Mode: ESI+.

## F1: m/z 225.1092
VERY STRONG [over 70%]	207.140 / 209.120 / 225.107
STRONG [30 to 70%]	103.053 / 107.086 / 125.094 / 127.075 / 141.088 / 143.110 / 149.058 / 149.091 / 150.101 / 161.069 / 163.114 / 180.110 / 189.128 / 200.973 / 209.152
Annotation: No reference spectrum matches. No formula scored well. By mass alone: 149.091 C5H13N2O3+, 127.075 C7H11O2+. Eluted at 3.9 min.

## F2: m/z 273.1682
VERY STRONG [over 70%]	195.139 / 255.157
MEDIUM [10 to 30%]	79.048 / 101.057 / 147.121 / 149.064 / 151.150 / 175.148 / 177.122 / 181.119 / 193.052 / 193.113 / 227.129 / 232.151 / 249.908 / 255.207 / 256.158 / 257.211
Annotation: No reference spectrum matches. No formula scored well. Mass differences fit H2O to 255.157. Eluted at 4.5 min.

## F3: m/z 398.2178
VERY STRONG [over 70%]	215.127 [C11H19O4+]
STRONG [30 to 70%]	105.032 / 149.059 [C9H9O2+]
MEDIUM [10 to 30%]	127.073 / 259.153 [C13H23O5+] / 381.192
WEAK [up to 10%]	106.037 / 133.090 / 162.961 / 179.008 / 211.099 / 216.130 / 256.104 / 281.203 / 285.150 / 321.164 / 367.187 / 379.288
Annotation: Best ion formula, uncertain: C20H32NO7+. Eluted at 5.1 min.

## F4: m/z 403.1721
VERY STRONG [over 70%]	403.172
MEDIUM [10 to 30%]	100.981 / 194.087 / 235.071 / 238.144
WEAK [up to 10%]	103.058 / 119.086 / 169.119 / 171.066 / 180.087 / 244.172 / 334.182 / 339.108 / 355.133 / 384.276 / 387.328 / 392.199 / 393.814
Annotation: Best ion formula, uncertain: C20H28NaO7+. This scan alone may not settle the call. Eluted at 5.1 min.

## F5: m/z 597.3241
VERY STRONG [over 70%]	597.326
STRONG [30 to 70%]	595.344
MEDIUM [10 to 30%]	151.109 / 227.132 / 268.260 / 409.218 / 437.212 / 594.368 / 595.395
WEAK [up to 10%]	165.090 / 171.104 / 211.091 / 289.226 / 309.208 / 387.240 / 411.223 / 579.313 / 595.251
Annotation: Best ion formula, uncertain: C29H50NaO11+. Another ion of the same compound would help confirm this. Eluted at 5.3 min.

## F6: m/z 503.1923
VERY STRONG [over 70%]	149.059 [C9H9O2+]
MEDIUM [10 to 30%]	105.033 [C7H5O+] / 193.084 [C11H13O3+] / 293.104
WEAK [up to 10%]	95.082 / 150.065 / 151.075 [C9H11O2+] / 163.075 [C10H11O2+] / 188.152 / 209.119 / 215.179 [C16H23+] / 277.210 / 311.211 / 337.125 [C17H21O7+] / 387.252 / 485.321 / 486.334 / 501.338
Annotation: Ion C26H31O10+, likely [M+H]+ of C26H30O10; structure open. This scan alone may not settle the call. Eluted at 5.7 min.
Possible structures for C26H30O10 [M+H]+ (probability): 0.20 O=C(CCC(=O)OCCOCCOC(=O)c1ccccc1)OCCOCCOC(=O)c1ccccc1 (in silico); 0.80 something else

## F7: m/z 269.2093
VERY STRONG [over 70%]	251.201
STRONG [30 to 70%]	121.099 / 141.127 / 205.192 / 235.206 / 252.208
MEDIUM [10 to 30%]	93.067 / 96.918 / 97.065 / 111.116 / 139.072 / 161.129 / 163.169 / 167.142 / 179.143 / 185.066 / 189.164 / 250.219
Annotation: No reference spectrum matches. No formula scored well. Mass differences fit CH2O2 + H2O to 205.192. By mass alone: 141.127 C9H17O+, 111.116 C8H15+, 97.065 C6H9O+. Eluted at 5.9 min.

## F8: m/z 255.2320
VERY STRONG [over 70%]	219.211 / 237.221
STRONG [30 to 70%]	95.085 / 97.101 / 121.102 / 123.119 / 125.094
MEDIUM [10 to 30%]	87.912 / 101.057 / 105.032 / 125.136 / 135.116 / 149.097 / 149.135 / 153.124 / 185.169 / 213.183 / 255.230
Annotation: The ion is C16H31O2+. Much of the strong signal is not assigned to this ion. Eluted at 6.3 min.

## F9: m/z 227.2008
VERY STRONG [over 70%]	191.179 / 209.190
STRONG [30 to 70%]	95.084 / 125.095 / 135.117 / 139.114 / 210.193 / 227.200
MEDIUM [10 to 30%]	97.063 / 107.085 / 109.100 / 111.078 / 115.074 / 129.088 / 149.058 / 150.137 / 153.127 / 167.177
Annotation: The ion is C14H27O2+. This scan alone may not settle the call. Eluted at 6.6 min.

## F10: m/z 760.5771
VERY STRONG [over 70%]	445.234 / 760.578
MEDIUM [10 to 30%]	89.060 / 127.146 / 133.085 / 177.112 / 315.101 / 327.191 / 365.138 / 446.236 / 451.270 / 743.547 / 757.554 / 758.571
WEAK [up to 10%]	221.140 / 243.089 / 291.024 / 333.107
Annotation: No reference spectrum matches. No formula scored well. Mass differences fit NH3 to 743.547. By mass alone: 89.060 C4H9O2+. Eluted at 7.2 min.

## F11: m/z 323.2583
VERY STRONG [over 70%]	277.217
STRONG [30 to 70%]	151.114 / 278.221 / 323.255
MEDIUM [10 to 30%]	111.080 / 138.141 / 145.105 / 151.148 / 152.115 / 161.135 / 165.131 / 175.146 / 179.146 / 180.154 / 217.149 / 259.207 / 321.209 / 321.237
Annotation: Best ion formula, uncertain: C20H35O3+. Much of the strong signal is not assigned to this ion. Eluted at 7.4 min.

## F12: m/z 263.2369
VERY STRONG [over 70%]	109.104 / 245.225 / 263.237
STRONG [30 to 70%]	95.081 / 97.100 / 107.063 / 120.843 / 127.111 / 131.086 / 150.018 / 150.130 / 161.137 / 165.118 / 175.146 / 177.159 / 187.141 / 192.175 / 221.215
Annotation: The ion is C18H31O+. Much of the strong signal is not assigned to this ion. Eluted at 7.6 min.

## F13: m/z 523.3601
VERY STRONG [over 70%]	523.360 [C28H52NaO7+ precursor]
STRONG [30 to 70%]	309.279 [C20H37O2+] / 521.343
MEDIUM [10 to 30%]	209.079 / 310.285
WEAK [up to 10%]	147.113 / 177.111 / 211.092 [C9H16NaO4+] / 265.105 / 303.178 / 313.268 / 323.265 / 327.206 / 338.099 / 503.398 / 504.398 / 507.420 / 509.403
Annotation: Best ion formula, uncertain: C28H52NaO7+. Eluted at 7.9 min.

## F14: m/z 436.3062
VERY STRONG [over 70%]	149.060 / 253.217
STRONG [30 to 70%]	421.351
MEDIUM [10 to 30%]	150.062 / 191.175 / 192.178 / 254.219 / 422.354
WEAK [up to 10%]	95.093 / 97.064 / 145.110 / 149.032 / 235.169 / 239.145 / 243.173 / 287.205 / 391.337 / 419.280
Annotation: Best ion formula, uncertain: C25H42NO5+. Eluted at 8.0 min.

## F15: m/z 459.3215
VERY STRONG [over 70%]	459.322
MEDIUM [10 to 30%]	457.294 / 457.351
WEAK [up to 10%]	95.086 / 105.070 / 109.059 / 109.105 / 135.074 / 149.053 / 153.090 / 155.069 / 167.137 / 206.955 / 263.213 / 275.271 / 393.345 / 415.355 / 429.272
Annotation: Best ion formula, uncertain: C30H44NaO2+. Another ion of the same compound would help confirm this. Eluted at 8.2 min.

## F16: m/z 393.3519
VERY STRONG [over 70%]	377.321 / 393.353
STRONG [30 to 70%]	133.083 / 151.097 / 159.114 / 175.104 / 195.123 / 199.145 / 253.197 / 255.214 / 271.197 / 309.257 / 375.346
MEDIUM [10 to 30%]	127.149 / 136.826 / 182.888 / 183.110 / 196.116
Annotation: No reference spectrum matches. No formula scored well. Eluted at 8.2 min.

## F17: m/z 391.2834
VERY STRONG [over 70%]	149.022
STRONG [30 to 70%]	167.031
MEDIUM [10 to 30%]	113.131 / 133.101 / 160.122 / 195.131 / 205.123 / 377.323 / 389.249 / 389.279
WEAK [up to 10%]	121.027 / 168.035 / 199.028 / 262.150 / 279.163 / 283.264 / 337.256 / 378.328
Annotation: Ion C24H39O4+, likely [M+H]+ of C24H38O4; structure open. Much of the strong signal is not assigned to this ion. Eluted at 8.5 min.

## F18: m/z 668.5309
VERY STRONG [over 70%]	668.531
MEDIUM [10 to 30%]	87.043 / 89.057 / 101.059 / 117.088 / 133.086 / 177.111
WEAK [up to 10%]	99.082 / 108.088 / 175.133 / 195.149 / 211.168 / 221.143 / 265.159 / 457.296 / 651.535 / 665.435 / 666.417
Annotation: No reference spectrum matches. No formula scored well. By mass alone: 133.086 C6H13O3+, 87.043 C4H7O2+. Eluted at 8.6 min.

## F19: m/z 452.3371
VERY STRONG [over 70%]	149.059 [C9H9O2+] / 269.248 [C17H33O2+]
STRONG [30 to 70%]	270.250
MEDIUM [10 to 30%]	105.032 [C7H5O+] / 150.062
WEAK [up to 10%]	106.038 / 109.068 / 151.070 / 151.946 / 163.078 / 171.100 / 239.735 / 265.248 / 270.294 / 271.255 / 413.264 / 435.308 [C26H43O5+] / 452.337 [C26H46NO5+ precursor]
Annotation: Best ion formula, uncertain: C26H46NO5+. This scan alone may not settle the call. Eluted at 8.6 min.

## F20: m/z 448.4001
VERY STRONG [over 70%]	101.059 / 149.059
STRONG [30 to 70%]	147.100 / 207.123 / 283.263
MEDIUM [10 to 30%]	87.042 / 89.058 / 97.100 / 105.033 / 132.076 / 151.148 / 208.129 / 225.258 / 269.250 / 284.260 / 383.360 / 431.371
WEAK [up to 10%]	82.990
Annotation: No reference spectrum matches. No formula scored well. Mass differences fit NH3 to 431.371. By mass alone: 151.148 C11H19+, 97.100 C7H13+. Eluted at 8.8 min.

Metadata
Species: Homo sapiens
MS platform: maXis
Preparation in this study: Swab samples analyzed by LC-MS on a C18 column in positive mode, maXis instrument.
Material: skin swab, eye
Method: C18 column, positive mode, maXis
Data set: Surferbiome London
